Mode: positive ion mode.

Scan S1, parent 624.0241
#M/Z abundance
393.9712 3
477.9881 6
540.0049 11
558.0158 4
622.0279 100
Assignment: Reads as inorganic or metal-containing ion. This scan alone may not settle the call. (p = 0.62). Retention 1.1 min.

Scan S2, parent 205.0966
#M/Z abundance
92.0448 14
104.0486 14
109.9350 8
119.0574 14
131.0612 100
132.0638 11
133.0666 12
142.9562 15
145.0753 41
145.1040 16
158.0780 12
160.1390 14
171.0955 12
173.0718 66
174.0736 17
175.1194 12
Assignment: C11H13N2O2+; most likely C11H12N2O2 as [M+H]+. No structure assigned. This scan alone may not settle the call. (p = 0.82). Retention 1.4 min.
Annotated peaks: 173.0718 = C10H9N2O+ (loss of CH4O); 145.0753 = C9H9N2+ (loss of C2H4O2); 131.0612 = C8H7N2+ (loss of C3H6O2); 104.0486 = C7H6N+

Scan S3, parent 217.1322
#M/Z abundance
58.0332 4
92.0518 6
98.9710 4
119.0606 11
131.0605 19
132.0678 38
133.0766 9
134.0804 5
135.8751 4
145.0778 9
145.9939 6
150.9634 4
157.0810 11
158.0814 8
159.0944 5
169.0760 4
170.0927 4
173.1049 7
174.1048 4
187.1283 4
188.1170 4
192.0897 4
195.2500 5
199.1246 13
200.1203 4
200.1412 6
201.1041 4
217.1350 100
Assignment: C13H17N2O+; most likely C13H16N2O as [M+H]+. No structure assigned. (p = 0.81). Retention 1.6 min.
Possible structures for C13H16N2O [M+H]+ (probability): 6-(1H-benzimidazol-2-yl)hexan-2-one, CC(=O)CCCCc1nc2ccccc2[nH]1: 0.19; 6-(1H-benzimidazol-2-yl)hexanal, O=CCCCCCc1nc2ccccc2[nH]1: 0.12; 4-(1H-benzimidazol-2-yl)-2,2-dimethylbutanal, CC(C)(C=O)CCc1nc2ccccc2[nH]1: 0.07; not listed: 0.62
Annotated peaks: 217.1350 = C13H17N2O+ precursor; 201.1041 = C12H13N2O+ (loss of CH4); 199.1246 = C13H15N2+ (loss of H2O); 169.0760 = C11H9N2+ (loss of C2H8O); 145.0778 = C9H9N2+ (loss of C4H8O); 133.0766 = C8H9N2+ (loss of C5H8O); 131.0605 = C8H7N2+ (loss of C5H10O); 119.0606 = C7H7N2+ (loss of C6H10O)

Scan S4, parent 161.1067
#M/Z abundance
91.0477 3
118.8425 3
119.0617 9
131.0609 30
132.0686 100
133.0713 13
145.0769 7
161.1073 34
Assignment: C10H13N2+; most likely C10H12N2 as [M+H]+. No structure assigned. (p = 0.89). Retention 1.7 min.
Possible structures for C10H12N2 [M+H]+ (probability): 2-propyl-1H-benzimidazole, CCCc1nc2ccccc2[nH]1: 0.24; not listed: 0.76
Annotated peaks: 161.1073 = C10H13N2+ precursor; 145.0769 = C9H9N2+ (loss of CH4); 131.0609 = C8H7N2+ (loss of C2H6); 119.0617 = C7H7N2+ (loss of C3H6)

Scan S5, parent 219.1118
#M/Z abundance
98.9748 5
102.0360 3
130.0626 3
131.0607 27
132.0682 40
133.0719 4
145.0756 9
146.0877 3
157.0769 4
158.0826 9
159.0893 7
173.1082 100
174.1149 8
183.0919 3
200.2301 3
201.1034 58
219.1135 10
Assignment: Tentatively 5-(1H-benzimidazol-2-yl)pentanoic acid, O=C(O)CCCCc1nc2ccccc2[nH]1 (C12H14N2O2, [M+H]+). Class: Benzimidazoles. (p = 0.53). Retention 1.7 min.
Possible structures for C12H14N2O2 [M+H]+ (probability): 5-(1H-benzimidazol-2-yl)pentanoic acid, O=C(O)CCCCc1nc2ccccc2[nH]1: 0.53; 5-pyrazolo[1,5-a]pyridin-2-ylpentanoic acid, O=C(O)CCCCc1cc2ccccn2n1: 0.03; not listed: 0.44
Annotated peaks: 219.1135 = C12H15N2O2+ precursor; 201.1034 = C12H13N2O+ (loss of H2O); 173.1082 = C11H13N2+ (loss of CH2O2); 157.0769 = C10H9N2+ (loss of C2H6O2); 145.0756 = C9H9N2+ (loss of C3H6O2); 131.0607 = C8H7N2+ (loss of C4H8O2)

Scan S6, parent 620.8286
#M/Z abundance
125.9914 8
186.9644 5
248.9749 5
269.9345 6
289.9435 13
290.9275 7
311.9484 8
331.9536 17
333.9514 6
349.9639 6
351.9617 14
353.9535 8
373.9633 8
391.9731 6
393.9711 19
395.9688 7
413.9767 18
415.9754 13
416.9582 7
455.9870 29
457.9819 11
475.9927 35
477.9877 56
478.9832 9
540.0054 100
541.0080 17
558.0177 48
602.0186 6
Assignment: Reads as inorganic or metal-containing ion. (p = 0.80). Retention 2.0 min.

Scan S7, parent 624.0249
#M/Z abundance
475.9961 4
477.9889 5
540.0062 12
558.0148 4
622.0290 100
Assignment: Reads as inorganic or metal-containing ion. This scan alone may not settle the call. (p = 0.67). Retention 2.1 min.

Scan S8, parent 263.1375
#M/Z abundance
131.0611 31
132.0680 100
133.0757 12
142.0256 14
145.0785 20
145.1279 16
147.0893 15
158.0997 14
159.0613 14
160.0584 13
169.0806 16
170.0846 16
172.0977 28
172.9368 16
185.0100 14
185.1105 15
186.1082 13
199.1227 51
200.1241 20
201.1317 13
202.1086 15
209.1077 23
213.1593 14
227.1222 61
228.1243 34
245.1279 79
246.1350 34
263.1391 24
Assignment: Ion formula probably C14H19N2O3+. (p = 0.54). Retention 2.3 min.
Annotated peaks: 263.1391 = C14H19N2O3+ precursor; 245.1279 = C14H17N2O2+ (loss of H2O); 209.1077 = C14H13N2+ (loss of 3 H2O); 199.1227 = C13H15N2+ (loss of CH2O2 + H2O); 172.0977 = C8H14NO3+ (loss of C6H5N); 133.0757 = C8H9N2+; 131.0611 = C8H7N2+

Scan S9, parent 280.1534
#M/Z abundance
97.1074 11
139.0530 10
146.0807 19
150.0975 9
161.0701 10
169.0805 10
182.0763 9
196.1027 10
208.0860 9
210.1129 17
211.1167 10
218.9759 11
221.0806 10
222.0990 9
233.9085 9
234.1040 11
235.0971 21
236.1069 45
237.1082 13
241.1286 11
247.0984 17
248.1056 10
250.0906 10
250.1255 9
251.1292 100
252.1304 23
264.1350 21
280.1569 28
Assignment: Ranked ion formulas (unconfirmed): C15H22NO4+ (61% of fragment height). Precursor loses C2H7N to 235.0971. Small ions: 146.0807 C6H12NO3+. Retention 2.3 min.

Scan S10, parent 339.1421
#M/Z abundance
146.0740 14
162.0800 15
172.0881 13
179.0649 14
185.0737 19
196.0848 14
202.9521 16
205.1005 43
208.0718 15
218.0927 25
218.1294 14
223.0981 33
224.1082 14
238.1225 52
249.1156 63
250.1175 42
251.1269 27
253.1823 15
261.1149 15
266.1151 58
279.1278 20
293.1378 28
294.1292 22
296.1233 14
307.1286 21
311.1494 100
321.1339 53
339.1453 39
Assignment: Ranked ion formulas (unconfirmed): C18H19N4O3+ (85% of fragment height). Precursor loses H2O to 321.1339, CO to 311.1494, CH2O2 to 293.1378. Retention 2.3 min.

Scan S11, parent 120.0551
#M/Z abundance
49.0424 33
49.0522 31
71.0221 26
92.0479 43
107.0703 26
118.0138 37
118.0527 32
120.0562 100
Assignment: Ion formula probably C6H6N3+. Retention 2.5 min.

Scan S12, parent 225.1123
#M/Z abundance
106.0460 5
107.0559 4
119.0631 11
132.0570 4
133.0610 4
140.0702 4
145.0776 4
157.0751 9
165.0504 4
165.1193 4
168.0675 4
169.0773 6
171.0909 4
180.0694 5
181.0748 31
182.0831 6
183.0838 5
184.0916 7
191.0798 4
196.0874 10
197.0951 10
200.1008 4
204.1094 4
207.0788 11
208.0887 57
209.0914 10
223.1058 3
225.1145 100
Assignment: C13H13N4+; most likely C13H12N4 as [M+H]+. No structure assigned. (p = 0.79). Retention 2.6 min.
Annotated peaks: 225.1145 = C13H13N4+ precursor; 208.0887 = C13H10N3+ (loss of NH3); 196.0874 = C12H10N3+ (loss of CH3N); 181.0748 = C12H9N2+ (loss of CH4N2); 171.0909 = C11H11N2+ (loss of C2H2N2); 169.0773 = C11H9N2+ (loss of C2H4N2); 157.0751 = C10H9N2+ (loss of C3H4N2); 145.0776 = C9H9N2+ (loss of C4H4N2); 132.0570 = C7H6N3+ (loss of C6H7N)

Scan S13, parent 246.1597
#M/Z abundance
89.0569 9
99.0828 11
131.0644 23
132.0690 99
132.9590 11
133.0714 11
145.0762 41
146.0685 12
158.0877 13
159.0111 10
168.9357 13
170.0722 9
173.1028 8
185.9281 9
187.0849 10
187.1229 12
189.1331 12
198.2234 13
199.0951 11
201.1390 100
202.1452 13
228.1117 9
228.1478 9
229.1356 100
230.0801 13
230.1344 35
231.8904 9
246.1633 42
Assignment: Ion formula probably C14H20N3O+. This scan alone may not settle the call. (p = 0.70). Retention 2.6 min.
Possible structures for C14H19N3O [M+H]+ (probability): NC(=O)CCCCCCc1nc2ccccc2[nH]1 (in silico): 0.10; not listed: 0.90
Annotated peaks: 229.1356 = C14H17N2O+ (loss of NH3); 228.1478 = C14H18N3+ (loss of H2O); 201.1390 = C13H17N2+ (loss of CH3NO); 187.1229 = C12H15N2+ (loss of C2H5NO); 187.0849 = C11H11N2O+ (loss of C3H9N); 145.0762 = C9H9N2+

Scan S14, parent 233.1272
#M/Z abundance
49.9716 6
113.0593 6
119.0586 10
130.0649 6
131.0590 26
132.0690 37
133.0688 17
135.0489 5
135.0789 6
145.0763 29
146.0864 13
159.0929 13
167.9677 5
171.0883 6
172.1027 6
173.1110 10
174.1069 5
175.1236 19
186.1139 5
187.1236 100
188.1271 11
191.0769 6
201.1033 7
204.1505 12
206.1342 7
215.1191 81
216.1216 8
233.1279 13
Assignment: [M+H]+ of C13H16N2O2; a weak lead is Pirmagrel, O=C(O)CCCCCc1cccc2cncn12 or something close to it. (p = 0.59). Retention 2.6 min.
Possible structures for C13H16N2O2 [M+H]+ (probability): Pirmagrel, O=C(O)CCCCCc1cccc2cncn12: 0.47; not listed: 0.53
Annotated peaks: 233.1279 = C13H17N2O2+ precursor; 215.1191 = C13H15N2O+ (loss of H2O); 201.1033 = C12H13N2O+ (loss of CH4O); 187.1236 = C12H15N2+ (loss of CH2O2); 175.1236 = C11H15N2+ (loss of C2H2O2); 159.0929 = C10H11N2+ (loss of C3H6O2); 145.0763 = C9H9N2+ (loss of C4H8O2); 135.0789 = C9H11O+ (loss of C4H6N2O); 131.0590 = C8H7N2+; 130.0649 = C9H8N+; 119.0586 = C7H7N2+; 113.0593 = C6H9O2+

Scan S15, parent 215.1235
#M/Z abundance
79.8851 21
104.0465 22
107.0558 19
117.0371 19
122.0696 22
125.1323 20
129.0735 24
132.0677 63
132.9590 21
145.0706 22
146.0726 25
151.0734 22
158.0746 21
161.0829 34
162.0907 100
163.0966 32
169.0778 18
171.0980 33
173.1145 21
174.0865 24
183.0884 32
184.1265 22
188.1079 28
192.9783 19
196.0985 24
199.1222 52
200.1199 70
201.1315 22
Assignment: Precursor loses C2H2O to 173.1145. Small ions: 125.1323 C9H17+. Retention 2.6 min.

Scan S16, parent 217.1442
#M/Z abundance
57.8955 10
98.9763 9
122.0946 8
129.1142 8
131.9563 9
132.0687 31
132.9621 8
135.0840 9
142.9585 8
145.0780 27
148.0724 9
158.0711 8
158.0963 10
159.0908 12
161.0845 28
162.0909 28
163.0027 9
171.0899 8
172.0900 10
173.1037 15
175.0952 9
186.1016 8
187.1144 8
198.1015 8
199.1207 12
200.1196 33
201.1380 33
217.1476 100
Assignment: Precursor loses NH3 to 200.1196, CH5N to 186.1016, C3H9N to 158.0711. Retention 2.6 min.

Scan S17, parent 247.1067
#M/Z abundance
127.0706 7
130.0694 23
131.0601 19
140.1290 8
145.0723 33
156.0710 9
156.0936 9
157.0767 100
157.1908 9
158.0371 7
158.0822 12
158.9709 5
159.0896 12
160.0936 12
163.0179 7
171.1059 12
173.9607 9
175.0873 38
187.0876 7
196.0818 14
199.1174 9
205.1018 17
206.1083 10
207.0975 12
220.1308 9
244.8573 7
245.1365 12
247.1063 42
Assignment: C13H15N2O3+; most likely C13H14N2O3 as [M+H]+. No structure assigned. (p = 0.81). Retention 2.6 min.
Annotated peaks: 247.1063 = C13H15N2O3+ precursor; 187.0876 = C11H11N2O+ (loss of C2H4O2); 175.0873 = C10H11N2O+ (loss of C3H4O2); 157.0767 = C10H9N2+ (loss of C3H6O3); 131.0601 = C8H7N2+

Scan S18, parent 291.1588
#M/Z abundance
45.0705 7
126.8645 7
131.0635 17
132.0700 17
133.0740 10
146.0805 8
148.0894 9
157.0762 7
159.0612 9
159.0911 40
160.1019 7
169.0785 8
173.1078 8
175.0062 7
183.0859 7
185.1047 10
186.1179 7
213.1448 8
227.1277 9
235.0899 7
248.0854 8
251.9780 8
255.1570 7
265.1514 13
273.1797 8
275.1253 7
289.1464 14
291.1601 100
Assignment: Ion formula probably C18H19N4+. This scan alone may not settle the call. Retention 2.7 min.

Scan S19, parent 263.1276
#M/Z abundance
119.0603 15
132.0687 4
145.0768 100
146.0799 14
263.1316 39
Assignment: Ion formula probably C16H15N4+. This scan alone may not settle the call. (p = 0.68). Retention 2.8 min.
Possible structures for C16H14N4 [M+H]+ (probability): 2-[2-(1H-benzimidazol-2-yl)ethyl]-1H-benzimidazole, c1ccc2[nH]c(CCc3nc4ccccc4[nH]3)nc2c1: 0.27; not listed: 0.73
Annotated peaks: 263.1316 = C16H15N4+ precursor; 145.0768 = C9H9N2+; 119.0603 = C7H7N2+

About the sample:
Mass spectrometer: impact
Method: injection 20 uL
Material: sea surface water
Extract: carbon solid-phase filter
Study: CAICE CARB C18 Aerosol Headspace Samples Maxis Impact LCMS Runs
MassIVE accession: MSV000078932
